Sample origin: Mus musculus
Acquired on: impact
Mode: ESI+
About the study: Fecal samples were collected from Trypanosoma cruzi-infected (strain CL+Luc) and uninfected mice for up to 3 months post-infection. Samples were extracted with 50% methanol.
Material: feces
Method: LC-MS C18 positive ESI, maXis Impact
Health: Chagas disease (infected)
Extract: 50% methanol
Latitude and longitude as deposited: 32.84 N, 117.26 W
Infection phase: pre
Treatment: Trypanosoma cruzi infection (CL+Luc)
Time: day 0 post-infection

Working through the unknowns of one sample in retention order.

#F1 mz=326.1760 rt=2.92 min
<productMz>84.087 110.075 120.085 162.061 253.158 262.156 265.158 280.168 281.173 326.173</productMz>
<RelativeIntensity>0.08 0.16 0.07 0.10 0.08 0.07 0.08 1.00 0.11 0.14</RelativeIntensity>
<ion>"" "" "" "" "C13H21N2O3+ (C2H3NO2 lost)" "C14H20N3O2+ (CH2O2 + H2O lost)" "C14H21N2O3+ (CH3NO2 lost)" "C14H22N3O3+ (CH2O2 lost)" "" "precursor"</ion>
Best ion formula, uncertain: C15H24N3O5+. A better scan would help confirm this. Confidence 0.74.
Possible structures for C15H23N3O5 [M+H]+ (probability): O=C(O)CCCCCCCC(=O)NC(Cc1cnc[nH]1)C(=O)O (in silico): 0.13; other: 0.87

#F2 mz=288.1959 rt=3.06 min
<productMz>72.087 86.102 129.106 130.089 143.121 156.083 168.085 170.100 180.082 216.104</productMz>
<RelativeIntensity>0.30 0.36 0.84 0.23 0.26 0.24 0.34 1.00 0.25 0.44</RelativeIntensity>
C13H26N3O4+; most likely C13H25N3O4 as [M+H]+. No structure assigned. Much of the strong signal is not assigned to this ion.

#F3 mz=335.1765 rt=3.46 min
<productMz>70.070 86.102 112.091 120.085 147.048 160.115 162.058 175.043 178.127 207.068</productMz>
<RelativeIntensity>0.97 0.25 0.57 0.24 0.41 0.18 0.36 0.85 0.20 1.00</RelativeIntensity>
Best ion formula, uncertain: C16H23N4O4+. Much of the strong signal is not assigned to this ion.

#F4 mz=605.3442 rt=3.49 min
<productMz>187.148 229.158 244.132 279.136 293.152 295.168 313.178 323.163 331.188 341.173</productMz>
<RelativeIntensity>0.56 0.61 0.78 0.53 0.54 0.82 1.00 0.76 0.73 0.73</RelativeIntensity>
<ion>"C14H19+" "" "" "C14H19N2O4+" "C15H21N2O4+" "C15H23N2O4+" "C15H25N2O5+" "C16H23N2O5+" "C15H27N2O6+" "C16H25N2O6+"</ion>
C27H49N4O11+; most likely C27H48N4O11 as [M+H]+. No structure assigned. A better scan would help confirm this. Confidence 0.73.

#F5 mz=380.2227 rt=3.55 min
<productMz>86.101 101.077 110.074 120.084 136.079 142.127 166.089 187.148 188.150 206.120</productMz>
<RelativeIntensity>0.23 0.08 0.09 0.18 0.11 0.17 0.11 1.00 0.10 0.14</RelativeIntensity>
<ion>"" "" "" "" "" "" "" "C14H19+" "" "C12H16NO2+"</ion>
Best ion formula, uncertain: C19H30N3O5+. A better scan would help confirm this. Confidence 0.90.
Possible structures for C19H29N3O5 [M+H]+ (probability): Thr-Ile-Phe, CCC(C)C(NC(=O)C(N)C(C)O)C(=O)NC(Cc1ccccc1)C(=O)O: 0.19; Thr-Leu-Phe, CC(C)CC(NC(=O)C(N)C(C)O)C(=O)NC(Cc1ccccc1)C(=O)O: 0.15; Ile-Thr-Phe, CCC(C)C(N)C(=O)NC(C(=O)NC(Cc1ccccc1)C(=O)O)C(C)O: 0.05; Leu-Thr-Phe, CC(C)CC(N)C(=O)NC(C(=O)NC(Cc1ccccc1)C(=O)O)C(C)O: 0.03; other: 0.58

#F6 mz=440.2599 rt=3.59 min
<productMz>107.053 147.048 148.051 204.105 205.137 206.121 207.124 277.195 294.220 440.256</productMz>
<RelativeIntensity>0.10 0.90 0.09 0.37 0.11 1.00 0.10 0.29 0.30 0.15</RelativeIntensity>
<ion>"" "" "" "C12H14NO2+" "C12H17N2O+" "C12H16NO2+" "" "" "C16H28N3O2+" "precursor"</ion>
C25H34N3O4+; most likely C25H33N3O4 as [M+H]+. No structure assigned. A better scan would help confirm this. Confidence 0.80.

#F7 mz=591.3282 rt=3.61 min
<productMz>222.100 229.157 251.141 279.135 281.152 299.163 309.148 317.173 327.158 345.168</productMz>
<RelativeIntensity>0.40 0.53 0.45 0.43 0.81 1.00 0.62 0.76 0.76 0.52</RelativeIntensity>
<ion>"C8H16NO6+" "C11H21N2O3+" "C13H19N2O3+" "C14H19N2O4+" "C14H21N2O4+" "C14H23N2O5+" "" "C14H25N2O6+" "C15H23N2O6+" "C15H25N2O7+"</ion>
C26H47N4O11+; most likely C26H46N4O11 as [M+H]+. No structure assigned. Confidence 0.74.

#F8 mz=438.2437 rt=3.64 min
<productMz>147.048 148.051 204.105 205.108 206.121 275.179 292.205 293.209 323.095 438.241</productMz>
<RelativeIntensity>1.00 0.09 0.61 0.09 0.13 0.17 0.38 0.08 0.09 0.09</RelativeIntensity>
[M+H]+ of C25H31N3O4, probably Dicoumaroyl Spermidine, O=C(C=Cc1ccc(O)cc1)NCCCCNCCCNC(=O)C=Cc1ccc(O)cc1. Much of the strong signal is not assigned to this ion.

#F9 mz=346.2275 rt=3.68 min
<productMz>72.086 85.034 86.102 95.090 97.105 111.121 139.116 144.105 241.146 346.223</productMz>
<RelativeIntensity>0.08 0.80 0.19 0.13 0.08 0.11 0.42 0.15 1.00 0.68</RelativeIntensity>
Best ion formula, uncertain: C17H32NO6+. Much of the strong signal is not assigned to this ion.

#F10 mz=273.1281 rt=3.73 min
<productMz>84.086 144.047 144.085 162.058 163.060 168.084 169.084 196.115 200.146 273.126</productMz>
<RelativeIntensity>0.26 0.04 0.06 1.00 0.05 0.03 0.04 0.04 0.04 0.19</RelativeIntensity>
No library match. Ranked ion formulas (unconfirmed): C12H21N2O3S+ (68% of fragment height).

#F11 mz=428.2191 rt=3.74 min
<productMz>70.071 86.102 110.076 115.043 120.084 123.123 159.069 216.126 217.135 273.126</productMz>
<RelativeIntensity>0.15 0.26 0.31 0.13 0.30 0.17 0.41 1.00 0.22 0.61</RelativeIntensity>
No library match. Formula: undetermined.

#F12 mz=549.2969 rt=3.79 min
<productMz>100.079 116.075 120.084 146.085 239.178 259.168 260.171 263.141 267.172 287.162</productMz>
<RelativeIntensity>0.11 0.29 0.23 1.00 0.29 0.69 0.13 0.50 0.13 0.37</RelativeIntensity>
<ion>"" "" "" "" "C13H23N2O2+" "C12H23N2O4+" "" "C14H19N2O3+" "C14H23N2O3+" "C13H23N2O5+"</ion>
Best ion formula, uncertain: C27H41N4O8+. A better scan would help confirm this. Confidence 0.64.

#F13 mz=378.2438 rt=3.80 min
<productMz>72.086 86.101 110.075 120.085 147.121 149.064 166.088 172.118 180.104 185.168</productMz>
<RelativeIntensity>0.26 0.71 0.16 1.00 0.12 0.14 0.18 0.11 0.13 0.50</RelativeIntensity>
Best ion formula, uncertain: C20H32N3O4+. A better scan would help confirm this. Much of the strong signal is not assigned to this ion.

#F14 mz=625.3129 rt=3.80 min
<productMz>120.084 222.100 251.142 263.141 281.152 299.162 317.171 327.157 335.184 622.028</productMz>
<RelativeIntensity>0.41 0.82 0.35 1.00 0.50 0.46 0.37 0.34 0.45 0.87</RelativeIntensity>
<ion>"" "C8H16NO6+" "" "C14H19N2O3+" "C14H21N2O4+" "C14H23N2O5+" "" "C15H23N2O6+" "" ""</ion>
C29H45N4O11+; most likely C29H44N4O11 as [M+H]+. No structure assigned. Confidence 0.79.
Possible structures for C29H44N4O11 [M+H]+ (probability): CC(C)CC(NC(=O)C(CO)NCC(=O)C(O)C(O)C(O)CO)C(=O)NC(Cc1ccccc1)C(=O)N1CCCC1C(=O)O (in silico): 0.08; CCC(C)C(NC(=O)C(CO)NCC(=O)C(O)C(O)C(O)CO)C(=O)NC(Cc1ccccc1)C(=O)N1CCCC1C(=O)O (in silico): 0.06; other: 0.86

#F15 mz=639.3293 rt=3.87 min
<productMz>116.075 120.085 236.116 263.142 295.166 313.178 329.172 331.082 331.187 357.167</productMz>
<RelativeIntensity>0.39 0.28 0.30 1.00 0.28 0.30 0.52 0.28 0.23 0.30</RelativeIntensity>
<ion>"" "" "C9H18NO6+" "C14H19N2O3+" "C15H23N2O4+" "C15H25N2O5+" "C15H25N2O6+" "" "" ""</ion>
C30H47N4O11+; most likely C30H46N4O11 as [M+H]+. No structure assigned. Likely class: Carboxylic acids and derivatives. A better scan would help confirm this. Confidence 0.89.
Possible structures for C30H46N4O11 [M+H]+ (probability): CC(C)CC(NC(=O)C(NCC(=O)C(O)C(O)C(O)CO)C(C)O)C(=O)NC(Cc1ccccc1)C(=O)N1CCCC1C(=O)O (in silico): 0.06; CCC(C)C(NC(=O)C(NCC(=O)C(O)C(O)C(O)CO)C(C)O)C(=O)NC(Cc1ccccc1)C(=O)N1CCCC1C(=O)O (in silico): 0.05; other: 0.89

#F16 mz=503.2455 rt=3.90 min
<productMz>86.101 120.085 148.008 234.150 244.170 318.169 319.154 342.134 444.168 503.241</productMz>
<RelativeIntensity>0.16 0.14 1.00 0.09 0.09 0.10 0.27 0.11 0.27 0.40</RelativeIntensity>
<ion>"" "C5H14NS+" "C4H6NO3S+" "" "" "" "" "C14H25NNaO5S+" "C18H31NNaO8S+ (C3H9N lost)" "precursor"</ion>
Best ion formula, uncertain: C21H40N2NaO8S+. A better scan would help confirm this. Confidence 0.71.
Possible structures for C21H40N2O8S [M+Na]+ (probability): C[N+](C)(C)CC(CC(=O)[O-])OC(=O)CCCCCCCCCCC(=O)NCCS(=O)(=O)O (in silico): 0.14; other: 0.86

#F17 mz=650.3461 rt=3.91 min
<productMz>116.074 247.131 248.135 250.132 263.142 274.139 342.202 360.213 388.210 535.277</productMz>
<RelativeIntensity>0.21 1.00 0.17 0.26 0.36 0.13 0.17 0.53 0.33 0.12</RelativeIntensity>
<ion>"" "C10H19N2O5+" "" "" "C14H19N2O3+" "" "" "" "C17H30N3O7+" "C26H39N4O8+"</ion>
C31H48N5O10+; most likely C31H47N5O10 as [M+H]+. No structure assigned. Likely class: Carboxylic acids and derivatives. Confidence 0.80.

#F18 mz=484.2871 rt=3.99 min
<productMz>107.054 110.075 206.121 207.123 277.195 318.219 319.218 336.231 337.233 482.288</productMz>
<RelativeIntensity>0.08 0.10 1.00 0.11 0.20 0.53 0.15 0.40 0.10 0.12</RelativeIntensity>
<ion>"" "" "C12H16NO2+" "" "" "C18H28N3O2+" "C22H27N2+" "C18H30N3O3+" "" ""</ion>
Best ion formula, uncertain: C27H38N3O5+. A better scan would help confirm this. Confidence 0.65.
Possible structures for C27H37N3O5 [M+H]+ (probability): CC(=O)NCCCCN(CCCNC(=O)CCc1ccc(O)cc1)C(=O)CCc1ccc(O)cc1: 0.34; other: 0.66

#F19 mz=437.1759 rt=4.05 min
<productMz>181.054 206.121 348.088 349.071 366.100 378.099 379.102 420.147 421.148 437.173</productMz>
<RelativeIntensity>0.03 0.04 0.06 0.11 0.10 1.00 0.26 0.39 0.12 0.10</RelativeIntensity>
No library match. Ranked ion formulas (unconfirmed): C24H26ClN4O2+ (67% of fragment height); C24H25N2O6+ (65% of fragment height). If right, neutral C24H25ClN4O2, [M+H]+. Assuming C24H26ClN4O2+: assigned ions: 420.147 C24H23ClN3O2+, 378.099 C21H17ClN3O2+, 366.100 C20H17ClN3O2+, 206.121 C12H16NO2+.

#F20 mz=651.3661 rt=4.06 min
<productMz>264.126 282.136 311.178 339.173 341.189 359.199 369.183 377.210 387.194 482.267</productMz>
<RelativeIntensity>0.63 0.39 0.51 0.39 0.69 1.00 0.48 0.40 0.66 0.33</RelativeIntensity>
<ion>"C14H18NO4+" "C14H20NO5+" "C19H23N2O2+" "C20H23N2O3+" "C20H25N2O3+" "C20H27N2O4+" "C21H25N2O4+" "C20H29N2O5+" "C21H27N2O5+" ""</ion>
C32H51N4O10+; most likely C32H50N4O10 as [M+H]+. No structure assigned. A better scan would help confirm this. Confidence 0.86.
Possible structures for C32H50N4O10 [M+H]+ (probability): CC(C)CC(NC(=O)C(Cc1ccccc1)NCC(=O)C(O)C(O)C(O)CO)C(=O)NC(CC(C)C)C(=O)N1CCCC1C(=O)O (in silico): 0.14; other: 0.86

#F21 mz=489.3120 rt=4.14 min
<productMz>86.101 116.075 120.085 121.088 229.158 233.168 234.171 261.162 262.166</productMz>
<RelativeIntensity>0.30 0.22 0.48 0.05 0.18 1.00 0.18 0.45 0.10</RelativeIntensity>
<ion>"" "" "" "" "C11H21N2O3+" "C14H21N2O+" "" "C15H21N2O2+" ""</ion>
The ion is C26H41N4O5+. Likely class: Polypeptides. A better scan would help confirm this. Confidence 0.95.

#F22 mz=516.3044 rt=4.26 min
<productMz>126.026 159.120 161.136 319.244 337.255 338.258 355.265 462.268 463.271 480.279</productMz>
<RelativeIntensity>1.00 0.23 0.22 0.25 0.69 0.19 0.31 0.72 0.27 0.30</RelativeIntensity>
<ion>"" "C9H19S+" "C9H21S+" "C24H31+" "" "" "C24H35O2+" "" "" "C26H42NO5S+ (2 H2O lost)"</ion>
The ion is C26H46NO7S+. Likely class: Steroids and steroid derivatives. Confidence 1.00.

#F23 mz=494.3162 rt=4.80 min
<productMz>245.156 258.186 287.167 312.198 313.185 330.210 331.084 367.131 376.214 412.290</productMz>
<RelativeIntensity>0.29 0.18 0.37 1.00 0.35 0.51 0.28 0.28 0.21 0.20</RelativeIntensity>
Best ion formula, uncertain: C27H44NO7+. This spectrum alone may not be enough to confirm it.

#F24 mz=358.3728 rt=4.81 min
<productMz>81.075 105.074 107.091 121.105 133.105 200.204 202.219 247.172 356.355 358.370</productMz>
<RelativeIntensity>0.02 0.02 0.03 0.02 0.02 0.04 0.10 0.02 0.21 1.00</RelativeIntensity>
The ion is C22H48NO2+. A better scan would help confirm this.

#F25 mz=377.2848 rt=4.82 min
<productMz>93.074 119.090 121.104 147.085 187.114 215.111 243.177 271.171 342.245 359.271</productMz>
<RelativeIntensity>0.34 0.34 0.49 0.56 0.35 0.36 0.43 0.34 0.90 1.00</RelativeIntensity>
Best ion formula, uncertain: C22H37N2O3+. A better scan would help confirm this. Much of the strong signal is not assigned to this ion.

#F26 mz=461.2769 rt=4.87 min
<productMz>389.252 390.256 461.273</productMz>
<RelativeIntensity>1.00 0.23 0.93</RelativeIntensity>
C21H42NaO9+; most likely C21H42O9 as [M+Na]+. No structure assigned. Confidence 0.78.
Possible structures for C21H42O9 [M+Na]+ (probability): CC(O)COC(C)COC(C)COC(C)COC(C)COC(C)COCCC(=O)O: 0.24; CC(O)COC(C)COC(C)COC(C)COC(C)COC(C)COC(C)C(=O)O (in silico): 0.11; other: 0.65

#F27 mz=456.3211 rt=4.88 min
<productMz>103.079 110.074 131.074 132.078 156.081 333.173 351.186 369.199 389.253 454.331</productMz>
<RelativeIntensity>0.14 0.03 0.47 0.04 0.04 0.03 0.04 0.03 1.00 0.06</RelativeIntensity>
Best ion formula, uncertain: C21H46NO9+. A better scan would help confirm this. Confidence 0.63.

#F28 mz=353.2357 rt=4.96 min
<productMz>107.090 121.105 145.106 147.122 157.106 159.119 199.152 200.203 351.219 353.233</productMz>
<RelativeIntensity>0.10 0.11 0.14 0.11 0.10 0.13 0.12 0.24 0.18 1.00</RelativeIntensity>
Best ion formula, uncertain: C20H33O5+.

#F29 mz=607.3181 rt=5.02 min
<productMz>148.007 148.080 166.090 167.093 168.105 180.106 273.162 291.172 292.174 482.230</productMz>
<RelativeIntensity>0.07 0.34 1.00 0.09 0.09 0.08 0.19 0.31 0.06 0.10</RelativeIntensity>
C33H43N4O7+; most likely C33H42N4O7 as [M+H]+. No structure assigned. Much of the strong signal is not assigned to this ion.

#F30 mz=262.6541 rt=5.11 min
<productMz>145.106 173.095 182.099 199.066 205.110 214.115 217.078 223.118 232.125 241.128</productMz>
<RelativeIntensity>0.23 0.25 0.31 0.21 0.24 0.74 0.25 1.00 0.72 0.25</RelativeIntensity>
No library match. Formula: undetermined.

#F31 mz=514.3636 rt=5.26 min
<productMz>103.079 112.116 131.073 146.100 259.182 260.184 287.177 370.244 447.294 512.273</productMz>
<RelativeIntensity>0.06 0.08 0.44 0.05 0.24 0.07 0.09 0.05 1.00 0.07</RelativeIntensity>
<ion>"" "" "" "" "" "" "" "C16H36NO8+" "C23H43O8+ (CH9NO2 lost)" ""</ion>
Best ion formula, uncertain: C24H52NO10+. A better scan would help confirm this. Confidence 0.73.

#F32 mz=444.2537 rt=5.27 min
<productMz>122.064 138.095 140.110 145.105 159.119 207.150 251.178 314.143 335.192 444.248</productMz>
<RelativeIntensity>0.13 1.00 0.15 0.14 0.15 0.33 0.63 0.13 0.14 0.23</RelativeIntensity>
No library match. Formula: undetermined.

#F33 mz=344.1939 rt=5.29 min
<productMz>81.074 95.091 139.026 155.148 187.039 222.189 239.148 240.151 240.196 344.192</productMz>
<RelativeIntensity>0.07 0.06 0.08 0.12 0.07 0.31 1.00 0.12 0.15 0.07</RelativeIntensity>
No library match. Ranked ion formulas (unconfirmed): C17H30NO4S+ (64% of fragment height).

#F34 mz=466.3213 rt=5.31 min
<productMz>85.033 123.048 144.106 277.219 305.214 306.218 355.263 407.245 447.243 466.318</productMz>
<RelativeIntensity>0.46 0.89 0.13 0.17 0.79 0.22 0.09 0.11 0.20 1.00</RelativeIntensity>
C26H44NO6+; most likely C26H43NO6 as [M+H]+. No structure assigned.
